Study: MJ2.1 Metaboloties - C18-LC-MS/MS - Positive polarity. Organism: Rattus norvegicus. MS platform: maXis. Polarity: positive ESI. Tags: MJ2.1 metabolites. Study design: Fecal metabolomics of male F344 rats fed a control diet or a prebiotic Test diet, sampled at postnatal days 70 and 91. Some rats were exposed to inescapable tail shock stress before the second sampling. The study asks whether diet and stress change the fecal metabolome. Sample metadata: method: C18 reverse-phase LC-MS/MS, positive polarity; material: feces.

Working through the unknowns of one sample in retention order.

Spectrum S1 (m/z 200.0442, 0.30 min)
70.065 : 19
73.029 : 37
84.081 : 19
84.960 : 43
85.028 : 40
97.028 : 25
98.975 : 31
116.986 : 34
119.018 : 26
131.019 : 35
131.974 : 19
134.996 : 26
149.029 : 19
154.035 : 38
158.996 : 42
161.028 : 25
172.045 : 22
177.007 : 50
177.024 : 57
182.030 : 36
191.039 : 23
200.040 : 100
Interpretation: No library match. Formula: undetermined. Low-mass fragments fit 97.028 C5H5O2+.

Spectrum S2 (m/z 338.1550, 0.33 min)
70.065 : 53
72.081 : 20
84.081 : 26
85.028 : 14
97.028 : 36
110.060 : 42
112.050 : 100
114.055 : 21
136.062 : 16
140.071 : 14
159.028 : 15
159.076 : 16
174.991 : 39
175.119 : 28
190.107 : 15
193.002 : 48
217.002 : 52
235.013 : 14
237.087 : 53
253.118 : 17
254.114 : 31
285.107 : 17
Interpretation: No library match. Formula: undetermined. Low-mass fragments fit 159.076 C6H11N2O3+, 140.071 C7H10NO2+, 136.062 C5H6N5+, 114.055 C5H8NO2+, 112.050 C4H6N3O+, 110.060 C6H8NO+, 97.028 C5H5O2+, 85.028 C4H5O2+, 84.081 C5H10N+, 72.081 C4H10N+, 70.065 C4H8N+. Possible markers: 136.062 (protonated adenine), 84.081 (lysine or pipecolate immonium), 70.065 (proline immonium).

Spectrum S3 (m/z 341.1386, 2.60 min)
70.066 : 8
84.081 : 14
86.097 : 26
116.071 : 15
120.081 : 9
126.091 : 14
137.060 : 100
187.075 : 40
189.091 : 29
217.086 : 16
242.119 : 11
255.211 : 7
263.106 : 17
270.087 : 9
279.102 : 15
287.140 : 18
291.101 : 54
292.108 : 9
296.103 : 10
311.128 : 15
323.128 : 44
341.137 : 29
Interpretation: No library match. Formula: undetermined. Losses from the precursor: H2O to 323.128, CH2O to 311.128. Low-mass fragments fit 120.081 C8H10N+, 116.071 C5H10NO2+, 86.097 C5H12N+, 84.081 C5H10N+, 70.066 C4H8N+. Possible markers: 86.097 (leucine or isoleucine immonium).

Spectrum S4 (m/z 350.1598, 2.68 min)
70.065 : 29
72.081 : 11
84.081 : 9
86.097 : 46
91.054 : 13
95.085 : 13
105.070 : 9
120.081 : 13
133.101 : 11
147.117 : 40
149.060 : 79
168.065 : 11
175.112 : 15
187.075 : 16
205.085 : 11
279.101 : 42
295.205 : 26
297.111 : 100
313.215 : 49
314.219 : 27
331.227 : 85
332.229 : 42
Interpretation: Tentative composition C18H24NO6+.
Peaks:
  m/z 297.111 C18H17O4+ loss of 2 H2O + NH3
  m/z 279.101 C18H15O3+ loss of H9NO3
  m/z 205.085 C12H13O3+
  m/z 187.075 C12H11O2+
  m/z 175.112 C12H15O+
  m/z 168.065 C8H10NO3+
  m/z 149.060 C9H9O2+
  m/z 147.117 C11H15+
  m/z 133.101 C10H13+
  m/z 120.081 C8H10N+
  m/z 105.070 C8H9+
  m/z 95.085 C7H11+
  m/z 91.054 C7H7+
  m/z 86.097 C5H12N+
  m/z 84.081 C5H10N+
  m/z 72.081 C4H10N+
  m/z 70.065 C4H8N+

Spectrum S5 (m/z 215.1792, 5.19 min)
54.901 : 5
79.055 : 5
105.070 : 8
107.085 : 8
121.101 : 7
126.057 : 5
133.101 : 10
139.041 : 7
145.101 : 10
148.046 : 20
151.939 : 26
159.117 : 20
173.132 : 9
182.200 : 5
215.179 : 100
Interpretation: Composition C16H23+; not identified further. A better scan would help confirm this.
Peaks:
  m/z 215.179 precursor
  m/z 173.132 C13H17+ loss of C3H6
  m/z 159.117 C12H15+ loss of C4H8
  m/z 145.101 C11H13+ loss of C5H10
  m/z 133.101 C10H13+ loss of C6H10
  m/z 121.101 C9H13+ loss of C7H10
  m/z 107.085 C8H11+
  m/z 105.070 C8H9+
  m/z 79.055 C6H7+

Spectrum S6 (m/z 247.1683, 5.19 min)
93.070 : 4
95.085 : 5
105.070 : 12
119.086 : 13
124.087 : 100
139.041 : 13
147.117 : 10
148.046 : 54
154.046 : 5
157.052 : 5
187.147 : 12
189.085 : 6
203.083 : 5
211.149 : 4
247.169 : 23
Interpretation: Tentative composition C16H23O2+. A better scan would help confirm this.

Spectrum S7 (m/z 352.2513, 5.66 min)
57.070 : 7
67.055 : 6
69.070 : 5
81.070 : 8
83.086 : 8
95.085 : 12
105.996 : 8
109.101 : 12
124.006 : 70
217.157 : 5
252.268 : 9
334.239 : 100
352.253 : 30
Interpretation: Ion C17H38NO4S+, likely [M+H]+ of C17H37NO4S; structure open.

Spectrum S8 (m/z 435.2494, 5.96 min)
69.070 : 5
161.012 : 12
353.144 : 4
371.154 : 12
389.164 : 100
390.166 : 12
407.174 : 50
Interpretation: Tentative composition C21H40O7P+. Another ion of the same compound would help confirm this. Some main peaks are unassigned, so the spectrum may be mixed.

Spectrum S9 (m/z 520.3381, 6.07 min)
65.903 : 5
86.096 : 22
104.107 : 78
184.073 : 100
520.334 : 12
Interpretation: Tentatively the lipid LPC 18:2 (C26H50NO7P, [M+H]+).
Peaks:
  m/z 520.334 precursor
  m/z 184.073 C5H15NO4P+
  m/z 104.107 C5H14NO+
  m/z 86.096 C5H12N+

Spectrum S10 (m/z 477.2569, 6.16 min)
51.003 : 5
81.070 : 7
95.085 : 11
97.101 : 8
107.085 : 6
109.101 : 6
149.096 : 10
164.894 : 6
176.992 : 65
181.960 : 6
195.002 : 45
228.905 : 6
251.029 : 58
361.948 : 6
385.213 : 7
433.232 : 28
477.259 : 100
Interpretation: Ion C21H43NaO8P+, likely [M+Na]+ of C21H43O8P; structure open. Likely class: Glycerophospholipids. Another ion of the same compound would help confirm this.
Peaks:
  m/z 477.259 precursor
  m/z 433.232 C19H39NaO7P+ loss of C2H4O
  m/z 251.029 C6H13NaO7P+
  m/z 195.002 C3H9NaO6P+
  m/z 176.992 C3H7NaO5P+
  m/z 149.096 C10H13O+
  m/z 109.101 C8H13+
  m/z 107.085 C8H11+
  m/z 97.101 C7H13+
  m/z 95.085 C7H11+
  m/z 81.070 C6H9+

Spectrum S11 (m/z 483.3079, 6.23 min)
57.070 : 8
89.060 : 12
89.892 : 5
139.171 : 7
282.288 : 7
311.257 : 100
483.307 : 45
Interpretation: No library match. Tentative formulas, best first: C23H48O8P+ (68% of fragment height); C30H43O5+ (68% of fragment height). Low-mass fragments fit 89.060 C4H9O2+, 57.070 C4H9+.

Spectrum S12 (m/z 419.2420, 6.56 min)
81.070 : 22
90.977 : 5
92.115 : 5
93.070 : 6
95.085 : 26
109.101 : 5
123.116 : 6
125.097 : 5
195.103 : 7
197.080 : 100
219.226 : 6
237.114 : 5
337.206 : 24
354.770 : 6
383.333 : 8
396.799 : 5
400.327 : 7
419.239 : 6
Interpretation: Tentative composition C24H35O6+.
Peaks:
  m/z 419.239 precursor
  m/z 197.080 C10H13O4+
  m/z 125.097 C8H13O+
  m/z 123.116 C9H15+
  m/z 109.101 C8H13+
  m/z 95.085 C7H11+
  m/z 93.070 C7H9+
  m/z 81.070 C6H9+

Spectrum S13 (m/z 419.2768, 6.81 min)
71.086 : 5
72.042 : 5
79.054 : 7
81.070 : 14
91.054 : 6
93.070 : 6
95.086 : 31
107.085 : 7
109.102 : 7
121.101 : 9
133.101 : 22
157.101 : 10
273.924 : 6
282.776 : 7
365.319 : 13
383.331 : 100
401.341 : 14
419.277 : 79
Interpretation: Tentative composition C25H39O5+. A better scan would help confirm this.
